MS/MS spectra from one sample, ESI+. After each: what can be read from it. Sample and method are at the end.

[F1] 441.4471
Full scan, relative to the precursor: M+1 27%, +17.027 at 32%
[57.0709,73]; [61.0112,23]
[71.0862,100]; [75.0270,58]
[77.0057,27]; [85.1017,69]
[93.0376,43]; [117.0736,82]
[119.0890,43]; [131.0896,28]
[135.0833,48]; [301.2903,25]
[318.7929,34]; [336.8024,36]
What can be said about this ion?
Small ions: 85.1017 C6H13+, 71.0862 C5H11+. Retention 19.8 min. CE 30.

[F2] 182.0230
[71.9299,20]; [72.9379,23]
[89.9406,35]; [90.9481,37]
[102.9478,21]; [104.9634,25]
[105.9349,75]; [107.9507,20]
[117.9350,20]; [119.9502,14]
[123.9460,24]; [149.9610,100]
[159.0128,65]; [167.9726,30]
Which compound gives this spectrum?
Likely inorganic or metal-containing ion. Retention 19.6 min. CE 30.

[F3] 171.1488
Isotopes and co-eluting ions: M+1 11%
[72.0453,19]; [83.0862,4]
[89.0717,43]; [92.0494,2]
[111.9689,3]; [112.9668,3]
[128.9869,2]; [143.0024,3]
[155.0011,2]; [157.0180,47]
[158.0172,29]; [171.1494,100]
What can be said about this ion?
Tentative composition C9H19N2O+. Retention 19.4 min. CE 30.

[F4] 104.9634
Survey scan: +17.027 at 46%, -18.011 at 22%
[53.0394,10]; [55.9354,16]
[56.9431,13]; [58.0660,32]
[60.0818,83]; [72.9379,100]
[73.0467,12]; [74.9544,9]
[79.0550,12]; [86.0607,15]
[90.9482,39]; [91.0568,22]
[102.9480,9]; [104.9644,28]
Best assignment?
Likely iron adduct ion: FeCH5O2+. Retention 19.4 min. CE 30.

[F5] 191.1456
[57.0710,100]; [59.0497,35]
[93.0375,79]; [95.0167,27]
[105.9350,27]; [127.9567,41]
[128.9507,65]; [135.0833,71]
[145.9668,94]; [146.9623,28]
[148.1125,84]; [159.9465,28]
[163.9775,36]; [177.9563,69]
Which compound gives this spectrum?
Losses from the precursor: C4H8 to 135.0833. Small ions: 59.0497 C3H7O+. Retention 19.8 min. CE 30.

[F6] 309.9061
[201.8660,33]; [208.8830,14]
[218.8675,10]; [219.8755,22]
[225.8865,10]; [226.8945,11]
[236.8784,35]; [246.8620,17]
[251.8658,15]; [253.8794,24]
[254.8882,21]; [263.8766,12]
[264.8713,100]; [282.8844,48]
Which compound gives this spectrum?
Likely inorganic or metal-containing ion. Retention 19.5 min. CE 30.

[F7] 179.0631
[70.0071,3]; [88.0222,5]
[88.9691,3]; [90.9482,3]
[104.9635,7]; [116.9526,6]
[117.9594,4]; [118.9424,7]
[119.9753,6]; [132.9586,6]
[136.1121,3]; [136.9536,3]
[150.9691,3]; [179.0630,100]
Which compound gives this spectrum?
Likely inorganic or metal-containing ion. Retention 19.7 min. CE 30.

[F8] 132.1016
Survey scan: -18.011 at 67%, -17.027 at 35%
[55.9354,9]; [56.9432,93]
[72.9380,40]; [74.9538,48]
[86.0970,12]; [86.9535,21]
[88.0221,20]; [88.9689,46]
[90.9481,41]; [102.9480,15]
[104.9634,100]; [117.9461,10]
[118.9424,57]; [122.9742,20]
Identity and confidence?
Ion formula C6H14NO2+; adduct and structure open. Some main peaks are unassigned, so the spectrum may be mixed. Retention 19.6 min. CE 30.

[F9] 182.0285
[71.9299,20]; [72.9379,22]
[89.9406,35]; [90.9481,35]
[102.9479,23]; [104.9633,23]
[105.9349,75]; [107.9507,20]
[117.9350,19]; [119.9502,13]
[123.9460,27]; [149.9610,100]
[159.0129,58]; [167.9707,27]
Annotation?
Likely inorganic or metal-containing ion. Retention 19.6 min. CE 30.

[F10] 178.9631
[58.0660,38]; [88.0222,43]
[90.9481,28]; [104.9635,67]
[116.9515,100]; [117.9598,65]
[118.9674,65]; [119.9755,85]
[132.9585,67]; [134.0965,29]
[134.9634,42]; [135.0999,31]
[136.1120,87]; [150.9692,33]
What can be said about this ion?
Likely inorganic or metal-containing ion. Retention 19.4 min. CE 30.

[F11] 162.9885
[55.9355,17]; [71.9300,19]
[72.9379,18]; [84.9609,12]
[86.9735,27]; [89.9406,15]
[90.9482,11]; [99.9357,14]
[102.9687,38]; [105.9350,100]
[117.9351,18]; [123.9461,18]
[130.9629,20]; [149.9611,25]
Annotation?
Likely inorganic or metal-containing ion. Retention 19.5 min. CE 30.

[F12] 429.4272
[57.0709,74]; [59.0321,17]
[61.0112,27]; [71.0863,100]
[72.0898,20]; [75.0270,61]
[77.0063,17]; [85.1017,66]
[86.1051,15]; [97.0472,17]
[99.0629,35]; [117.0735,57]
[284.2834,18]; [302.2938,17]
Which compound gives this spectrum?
Small ions: 85.1017 C6H13+, 71.0863 C5H11+. Retention 19.7 min. CE 30.

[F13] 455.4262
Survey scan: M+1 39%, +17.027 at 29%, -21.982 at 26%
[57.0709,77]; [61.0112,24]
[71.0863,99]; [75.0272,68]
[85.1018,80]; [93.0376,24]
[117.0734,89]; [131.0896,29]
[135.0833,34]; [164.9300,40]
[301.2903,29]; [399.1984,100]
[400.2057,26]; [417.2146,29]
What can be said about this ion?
Small ions: 85.1018 C6H13+. Retention 19.5 min. CE 30.

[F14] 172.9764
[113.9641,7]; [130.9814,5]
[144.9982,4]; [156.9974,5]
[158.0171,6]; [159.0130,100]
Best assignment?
Likely inorganic or metal-containing ion. Retention 19.6 min. CE 30.

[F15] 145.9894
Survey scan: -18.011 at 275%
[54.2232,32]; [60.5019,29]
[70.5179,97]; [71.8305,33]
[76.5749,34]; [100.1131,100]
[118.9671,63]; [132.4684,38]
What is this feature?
Likely inorganic or metal-containing ion. A better scan would help confirm this. Retention 19.4 min. CE 30.

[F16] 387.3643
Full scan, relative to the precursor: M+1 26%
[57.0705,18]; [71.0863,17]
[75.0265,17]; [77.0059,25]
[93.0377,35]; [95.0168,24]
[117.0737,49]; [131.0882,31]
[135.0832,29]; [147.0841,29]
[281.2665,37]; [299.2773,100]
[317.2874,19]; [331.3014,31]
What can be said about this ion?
Small ions: 57.0705 C4H9+. Retention 19.7 min. CE 30.

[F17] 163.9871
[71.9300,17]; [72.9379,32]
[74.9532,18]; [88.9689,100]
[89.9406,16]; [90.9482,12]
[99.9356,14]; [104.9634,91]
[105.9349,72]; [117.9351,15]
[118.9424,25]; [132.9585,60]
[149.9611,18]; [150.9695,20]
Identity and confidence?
Likely inorganic or metal-containing ion. Retention 19.5 min. CE 30.

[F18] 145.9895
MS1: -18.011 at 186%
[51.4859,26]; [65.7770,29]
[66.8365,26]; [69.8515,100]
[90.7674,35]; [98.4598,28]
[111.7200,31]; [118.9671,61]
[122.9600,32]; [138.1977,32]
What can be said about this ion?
Likely inorganic or metal-containing ion. A better scan would help confirm this. Retention 19.6 min. CE 30.

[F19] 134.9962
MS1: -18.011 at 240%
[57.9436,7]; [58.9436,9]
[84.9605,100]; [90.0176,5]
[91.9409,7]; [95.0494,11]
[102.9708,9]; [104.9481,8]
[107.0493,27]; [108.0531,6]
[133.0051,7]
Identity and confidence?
Not annotated. Retention 19.5 min. CE 30.

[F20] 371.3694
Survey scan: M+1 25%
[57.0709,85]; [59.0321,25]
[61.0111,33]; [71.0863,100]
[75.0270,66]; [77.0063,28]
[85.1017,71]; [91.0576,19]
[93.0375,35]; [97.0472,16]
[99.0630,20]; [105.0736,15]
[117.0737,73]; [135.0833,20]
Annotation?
Small ions: 85.1017 C6H13+, 71.0863 C5H11+. Retention 19.8 min. CE 30.

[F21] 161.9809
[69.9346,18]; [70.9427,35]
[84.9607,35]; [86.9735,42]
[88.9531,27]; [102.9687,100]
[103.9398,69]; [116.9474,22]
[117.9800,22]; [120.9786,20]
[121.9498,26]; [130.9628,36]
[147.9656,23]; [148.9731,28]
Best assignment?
Likely inorganic or metal-containing ion. Retention 19.6 min. CE 30.

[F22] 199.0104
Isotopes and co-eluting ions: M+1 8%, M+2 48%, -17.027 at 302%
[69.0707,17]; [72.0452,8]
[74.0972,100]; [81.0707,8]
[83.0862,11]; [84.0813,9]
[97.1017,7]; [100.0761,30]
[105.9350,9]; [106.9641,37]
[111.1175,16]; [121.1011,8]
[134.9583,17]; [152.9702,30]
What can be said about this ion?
Likely nickel adduct ion: NiC4H13O5+. Retention 19.4 min. CE 30.

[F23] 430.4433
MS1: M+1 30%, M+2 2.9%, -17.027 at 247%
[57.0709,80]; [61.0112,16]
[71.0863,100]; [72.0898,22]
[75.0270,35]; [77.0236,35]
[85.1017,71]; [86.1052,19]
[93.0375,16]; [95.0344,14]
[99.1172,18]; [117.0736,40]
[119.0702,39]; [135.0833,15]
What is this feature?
Small ions: 119.0702 C5H11O3+, 99.1172 C7H15+, 85.1017 C6H13+, 77.0236 C2H5O3+, 71.0863 C5H11+. Retention 19.6 min. CE 30.

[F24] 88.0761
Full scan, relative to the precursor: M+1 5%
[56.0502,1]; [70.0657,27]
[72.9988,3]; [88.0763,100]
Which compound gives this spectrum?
Ion formula C4H10NO+; adduct and structure open. Retention 19.6 min. CE 30.
Possible structures (probability): Diethanolamine, OCCNCCO as [M+H-H2O]+ 0.28; 1,2-dimethylaziridin-2-ol, CN1CC1(C)O as [M+H]+ 0.05; 2-(1-Aziridinyl)ethanol, OCCN1CC1 as [M+H]+ 0.04; not listed 0.63
Peak formulas, by exact mass: 56.0502 C3H6N+; 70.0657 C4H8N+; 88.0763 C4H10NO+ (precursor)

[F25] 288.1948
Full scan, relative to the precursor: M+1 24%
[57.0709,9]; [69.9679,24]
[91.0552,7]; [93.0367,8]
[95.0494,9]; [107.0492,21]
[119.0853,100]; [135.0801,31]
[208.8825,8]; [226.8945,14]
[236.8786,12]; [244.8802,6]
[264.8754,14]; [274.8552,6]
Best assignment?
Tentative composition C18H26NO2+. The call may need more than this one scan. Retention 19.4 min. CE 30.
Peak formulas, by exact mass: 57.0709 C4H9+; 91.0552 C7H7+; 95.0494 C6H7O+; 107.0492 C7H7O+; 119.0853 C9H11+; 135.0801 C9H11O+

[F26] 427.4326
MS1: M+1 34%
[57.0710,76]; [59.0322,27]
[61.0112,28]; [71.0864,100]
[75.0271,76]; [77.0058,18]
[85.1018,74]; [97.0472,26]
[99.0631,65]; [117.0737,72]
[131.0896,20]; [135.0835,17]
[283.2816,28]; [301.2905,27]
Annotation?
Small ions: 85.1018 C6H13+. Retention 19.6 min. CE 30.

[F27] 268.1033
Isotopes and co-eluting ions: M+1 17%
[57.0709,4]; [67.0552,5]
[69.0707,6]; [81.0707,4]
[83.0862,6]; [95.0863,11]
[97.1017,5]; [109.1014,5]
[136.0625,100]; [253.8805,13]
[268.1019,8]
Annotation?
Tentatively Adenosine, Nc1ncnc2c1ncn2C1OC(CO)C(O)C1O (C10H13N5O4, [M+H]+). Class: Purine nucleosides. Retention 19.7 min. CE 30.
Possible structures for C10H13N5O4 [M+H]+ (probability): Adenosine, Nc1ncnc2c1ncn2C1OC(CO)C(O)C1O 0.54; not listed 0.46
Peak formulas, by exact mass: 57.0709 C4H9+; 67.0552 C5H7+; 69.0707 C5H9+; 81.0707 C6H9+; 83.0862 C6H11+; 95.0863 C7H11+; 97.1017 C7H13+; 136.0625 C5H6N5+; 268.1019 C10H14N5O4+ (precursor)

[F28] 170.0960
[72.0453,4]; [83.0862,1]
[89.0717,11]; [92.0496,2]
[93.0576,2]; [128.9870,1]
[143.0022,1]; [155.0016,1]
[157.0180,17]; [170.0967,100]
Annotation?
Tentative composition C12H12N+. Retention 19.7 min. CE 30.

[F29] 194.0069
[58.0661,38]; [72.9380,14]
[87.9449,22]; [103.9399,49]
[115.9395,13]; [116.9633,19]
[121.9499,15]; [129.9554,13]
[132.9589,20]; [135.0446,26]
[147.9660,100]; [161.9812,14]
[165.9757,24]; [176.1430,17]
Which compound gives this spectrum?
Likely inorganic or metal-containing ion. Retention 19.6 min. CE 30.

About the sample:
Organism: Homo sapiens
Acquired on: Agilent 6545 QTOF
Extract: 80% methanol
Genotype: control (empty vector)
Material: breast cancer cells
Strain: MDA-MB-231
Sample: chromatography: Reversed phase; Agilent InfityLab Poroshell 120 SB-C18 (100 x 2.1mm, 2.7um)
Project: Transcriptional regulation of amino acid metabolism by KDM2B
